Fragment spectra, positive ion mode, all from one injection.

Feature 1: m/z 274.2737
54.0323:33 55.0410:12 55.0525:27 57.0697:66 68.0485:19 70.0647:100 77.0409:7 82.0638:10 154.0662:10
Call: Likely Lauryldiethanolamine, CCCCCCCCCCCCN(CCO)CCO or a close isomer (C16H35NO2, [M+H]+). Likely class: Organonitrogen compounds. tR 1.9 min.
Chance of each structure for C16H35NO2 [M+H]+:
- 0.81 Lauryldiethanolamine, CCCCCCCCCCCCN(CCO)CCO
- 0.19 none of these
Annotated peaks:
- m/z 82.0638 C5H8N+ (loss of C11H28O2)
- m/z 70.0647 C4H8N+
- m/z 68.0485 C4H6N+
- m/z 57.0697 C4H9+
- m/z 55.0525 C4H7+
- m/z 54.0323 C3H4N+

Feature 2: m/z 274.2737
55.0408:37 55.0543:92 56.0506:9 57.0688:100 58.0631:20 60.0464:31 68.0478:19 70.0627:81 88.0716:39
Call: Likely Lauryldiethanolamine, CCCCCCCCCCCCN(CCO)CCO or a close isomer (C16H35NO2, [M+H]+). Likely class: Organonitrogen compounds. tR 1.9 min.
Chance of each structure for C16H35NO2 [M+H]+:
- 0.83 Lauryldiethanolamine, CCCCCCCCCCCCN(CCO)CCO
- 0.17 none of these
Annotated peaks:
- m/z 68.0478 C4H6N+
- m/z 57.0688 C4H9+
- m/z 56.0506 C3H6N+
- m/z 55.0543 C4H7+

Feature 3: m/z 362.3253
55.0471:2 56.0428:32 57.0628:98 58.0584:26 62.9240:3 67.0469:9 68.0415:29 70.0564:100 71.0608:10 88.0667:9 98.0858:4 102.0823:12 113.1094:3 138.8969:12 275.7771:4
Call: Tentative composition C20H44NO4+. A better scan would help confirm this. Some main peaks are unassigned, so the spectrum may be mixed. tR 1.9 min.

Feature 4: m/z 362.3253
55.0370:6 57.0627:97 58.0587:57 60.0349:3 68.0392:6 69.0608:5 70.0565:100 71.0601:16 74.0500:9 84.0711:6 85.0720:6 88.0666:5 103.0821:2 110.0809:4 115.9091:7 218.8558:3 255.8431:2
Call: Tentative composition C20H44NO4+. A better scan would help confirm this. Some main peaks are unassigned, so the spectrum may be mixed. tR 1.9 min.

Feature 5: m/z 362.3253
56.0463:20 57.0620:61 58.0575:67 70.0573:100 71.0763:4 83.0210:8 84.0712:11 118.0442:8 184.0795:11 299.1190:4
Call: Composition C20H44NO4+; not identified further. A better scan would help confirm this. Some main peaks are unassigned, so the spectrum may be mixed. tR 2.0 min.

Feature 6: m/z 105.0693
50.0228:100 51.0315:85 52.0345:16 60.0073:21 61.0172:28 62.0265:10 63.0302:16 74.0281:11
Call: Tentative composition C8H9+. Some main peaks are unassigned, so the spectrum may be mixed. tR 2.0 min.

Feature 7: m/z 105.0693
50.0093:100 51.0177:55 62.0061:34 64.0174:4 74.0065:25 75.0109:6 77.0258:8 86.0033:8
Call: Composition C8H9+; not identified further. Some main peaks are unassigned, so the spectrum may be mixed. tR 2.0 min.

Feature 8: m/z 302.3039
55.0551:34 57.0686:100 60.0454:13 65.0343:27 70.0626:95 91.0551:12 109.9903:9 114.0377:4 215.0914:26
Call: Composition C18H40NO2+; not identified further. A better scan would help confirm this. tR 2.2 min.

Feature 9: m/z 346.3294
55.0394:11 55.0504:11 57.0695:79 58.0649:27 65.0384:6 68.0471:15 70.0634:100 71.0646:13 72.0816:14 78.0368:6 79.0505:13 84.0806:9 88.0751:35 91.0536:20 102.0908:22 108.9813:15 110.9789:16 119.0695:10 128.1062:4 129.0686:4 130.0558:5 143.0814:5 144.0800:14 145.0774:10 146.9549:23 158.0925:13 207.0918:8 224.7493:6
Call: Tentative composition C20H44NO3+. tR 2.2 min.
Annotated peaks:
- m/z 128.1062 C7H14NO+
- m/z 119.0695 C5H11O3+
- m/z 102.0908 C5H12NO+
- m/z 91.0536 C7H7+
- m/z 88.0751 C4H10NO+
- m/z 84.0806 C5H10N+
- m/z 72.0816 C4H10N+
- m/z 70.0634 C4H8N+
- m/z 65.0384 C5H5+
- m/z 58.0649 C3H8N+
- m/z 57.0695 C4H9+

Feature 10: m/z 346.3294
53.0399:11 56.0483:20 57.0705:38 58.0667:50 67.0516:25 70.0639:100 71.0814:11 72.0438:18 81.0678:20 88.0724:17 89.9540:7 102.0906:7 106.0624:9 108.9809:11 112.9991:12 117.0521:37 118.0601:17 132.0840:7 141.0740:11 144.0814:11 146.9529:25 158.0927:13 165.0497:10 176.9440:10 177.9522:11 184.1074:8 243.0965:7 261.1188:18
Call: Composition C20H44NO3+; not identified further. A better scan would help confirm this. Some main peaks are unassigned, so the spectrum may be mixed. tR 2.2 min.

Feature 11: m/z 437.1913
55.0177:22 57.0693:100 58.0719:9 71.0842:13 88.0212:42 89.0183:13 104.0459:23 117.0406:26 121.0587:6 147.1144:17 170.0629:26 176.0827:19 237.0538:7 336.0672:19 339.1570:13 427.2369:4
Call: Tentative composition C24H30NaO6+. A better scan would help confirm this. tR 2.2 min.
Chance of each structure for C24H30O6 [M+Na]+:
- 0.24 Eplerenone, COC(=O)C1CC2=CC(=O)CCC2(C)C23OC2CC2(C)C(CCC24CCC(=O)O4)C13
- 0.76 none of these
Annotated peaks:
- m/z 71.0842 C5H11+
- m/z 57.0693 C4H9+
- m/z 55.0177 C3H3O+

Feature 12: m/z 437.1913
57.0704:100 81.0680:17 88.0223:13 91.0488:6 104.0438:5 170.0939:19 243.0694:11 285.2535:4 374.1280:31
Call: Tentative composition C24H30NaO6+. A better scan would help confirm this. tR 2.2 min.
Chance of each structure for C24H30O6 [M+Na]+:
- 0.24 Eplerenone, COC(=O)C1CC2=CC(=O)CCC2(C)C23OC2CC2(C)C(CCC24CCC(=O)O4)C13
- 0.76 none of these
Annotated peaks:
- m/z 57.0704 C4H9+

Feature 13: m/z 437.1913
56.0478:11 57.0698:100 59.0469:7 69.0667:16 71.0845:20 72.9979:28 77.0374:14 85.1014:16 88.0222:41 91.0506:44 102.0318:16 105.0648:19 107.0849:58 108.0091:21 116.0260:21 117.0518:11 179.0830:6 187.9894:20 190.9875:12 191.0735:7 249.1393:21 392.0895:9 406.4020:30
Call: Tentative composition C24H30NaO6+. A better scan would help confirm this. tR 2.3 min.
Chance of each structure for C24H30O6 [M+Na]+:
- 0.24 Eplerenone, COC(=O)C1CC2=CC(=O)CCC2(C)C23OC2CC2(C)C(CCC24CCC(=O)O4)C13
- 0.76 none of these
Annotated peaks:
- m/z 107.0849 C8H11+
- m/z 85.1014 C6H13+
- m/z 71.0845 C5H11+
- m/z 57.0698 C4H9+

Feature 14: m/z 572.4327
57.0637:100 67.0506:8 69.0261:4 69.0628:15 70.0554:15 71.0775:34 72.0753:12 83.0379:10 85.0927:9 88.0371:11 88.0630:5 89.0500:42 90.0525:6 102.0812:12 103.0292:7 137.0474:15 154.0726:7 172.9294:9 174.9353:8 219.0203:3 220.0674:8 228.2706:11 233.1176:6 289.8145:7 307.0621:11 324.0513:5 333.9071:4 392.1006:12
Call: Composition C28H62NO10+; not identified further. A better scan would help confirm this. Some main peaks are unassigned, so the spectrum may be mixed. tR 2.3 min.

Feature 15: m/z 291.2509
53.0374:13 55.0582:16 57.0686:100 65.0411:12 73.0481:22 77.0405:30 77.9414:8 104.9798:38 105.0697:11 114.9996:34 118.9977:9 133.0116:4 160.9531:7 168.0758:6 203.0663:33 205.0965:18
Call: Tentative composition C16H35O4+. A better scan would help confirm this. Some main peaks are unassigned, so the spectrum may be mixed. tR 2.4 min.

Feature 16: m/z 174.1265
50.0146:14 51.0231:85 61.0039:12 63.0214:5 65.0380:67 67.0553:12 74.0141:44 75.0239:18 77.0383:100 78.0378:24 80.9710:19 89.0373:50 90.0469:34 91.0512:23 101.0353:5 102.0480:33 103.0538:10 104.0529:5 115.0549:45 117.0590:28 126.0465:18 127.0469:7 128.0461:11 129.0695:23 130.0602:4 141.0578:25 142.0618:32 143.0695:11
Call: Composition C12H16N+; not identified further. A better scan would help confirm this. tR 2.4 min.
Annotated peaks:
- m/z 129.0695 C10H9+ (loss of C2H7N)
- m/z 115.0549 C9H7+ (loss of C3H9N)
- m/z 89.0373 C7H5+ (loss of C5H11N)
- m/z 77.0383 C6H5+ (loss of C6H11N)
- m/z 67.0553 C5H7+ (loss of C7H9N)
- m/z 65.0380 C5H5+ (loss of C7H11N)
- m/z 63.0214 C5H3+ (loss of C7H13N)
- m/z 51.0231 C4H3+ (loss of C8H13N)

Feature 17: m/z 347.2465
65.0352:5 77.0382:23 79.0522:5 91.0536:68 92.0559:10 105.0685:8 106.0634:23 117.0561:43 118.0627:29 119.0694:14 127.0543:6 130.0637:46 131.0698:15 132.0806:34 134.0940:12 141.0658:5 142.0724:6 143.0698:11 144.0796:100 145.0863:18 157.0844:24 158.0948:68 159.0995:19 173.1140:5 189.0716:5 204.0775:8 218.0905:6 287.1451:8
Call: Tentative composition C24H31N2+. tR 2.5 min.
Chance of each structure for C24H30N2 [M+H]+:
- 0.16 CC1=CC(C)(C)Nc2ccc(C3(C)CC(C)(C)Nc4ccccc43)cc21
- 0.84 none of these
Annotated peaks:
- m/z 158.0948 C11H12N+ (loss of C13H19N)
- m/z 144.0796 C10H10N+
- m/z 132.0806 C9H10N+
- m/z 130.0637 C9H8N+
- m/z 127.0543 C10H7+
- m/z 106.0634 C7H8N+
- m/z 105.0685 C8H9+
- m/z 91.0536 C7H7+
- m/z 77.0382 C6H5+

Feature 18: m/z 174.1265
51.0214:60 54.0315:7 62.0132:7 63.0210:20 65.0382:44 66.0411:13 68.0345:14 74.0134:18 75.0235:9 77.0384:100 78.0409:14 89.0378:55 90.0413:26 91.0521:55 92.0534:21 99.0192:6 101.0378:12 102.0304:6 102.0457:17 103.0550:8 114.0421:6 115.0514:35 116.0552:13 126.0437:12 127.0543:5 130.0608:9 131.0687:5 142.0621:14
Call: Composition C12H16N+; not identified further. A better scan would help confirm this. tR 2.5 min.
Annotated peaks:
- m/z 103.0550 C8H7+ (loss of C4H9N)
- m/z 101.0378 C8H5+ (loss of C4H11N)
- m/z 89.0378 C7H5+ (loss of C5H11N)
- m/z 77.0384 C6H5+ (loss of C6H11N)
- m/z 65.0382 C5H5+ (loss of C7H11N)
- m/z 51.0214 C4H3+ (loss of C8H13N)

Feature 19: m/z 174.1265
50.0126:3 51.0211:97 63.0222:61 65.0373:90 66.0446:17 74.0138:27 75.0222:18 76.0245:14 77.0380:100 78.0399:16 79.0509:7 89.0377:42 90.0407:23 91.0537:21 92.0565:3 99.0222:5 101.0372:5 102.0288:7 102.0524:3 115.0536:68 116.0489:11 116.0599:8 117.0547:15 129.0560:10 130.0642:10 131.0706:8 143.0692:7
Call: [M+H]+ of C12H15N; best candidate, uncertain: 2,2,4-Trimethyl-1,2-dihydroquinoline, CC1=CC(C)(C)Nc2ccccc21. tR 2.5 min.
Chance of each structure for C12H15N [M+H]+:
- 0.55 2,2,4-Trimethyl-1,2-dihydroquinoline, CC1=CC(C)(C)Nc2ccccc21
- 0.45 none of these
Annotated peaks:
- m/z 130.0642 C9H8N+ (loss of C3H8)
- m/z 116.0489 C8H6N+ (loss of C4H10)
- m/z 115.0536 C9H7+ (loss of C3H9N)
- m/z 101.0372 C8H5+ (loss of C4H11N)
- m/z 91.0537 C7H7+ (loss of C5H9N)
- m/z 89.0377 C7H5+ (loss of C5H11N)
- m/z 77.0380 C6H5+ (loss of C6H11N)
- m/z 65.0373 C5H5+ (loss of C7H11N)
- m/z 63.0222 C5H3+ (loss of C7H13N)
- m/z 51.0211 C4H3+ (loss of C8H13N)

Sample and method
Organism: Antarctic bacteria
MS platform: Agilent QTOF
Sample: medium: ES; treatment: sodium nitroprusside (SNP)
Title: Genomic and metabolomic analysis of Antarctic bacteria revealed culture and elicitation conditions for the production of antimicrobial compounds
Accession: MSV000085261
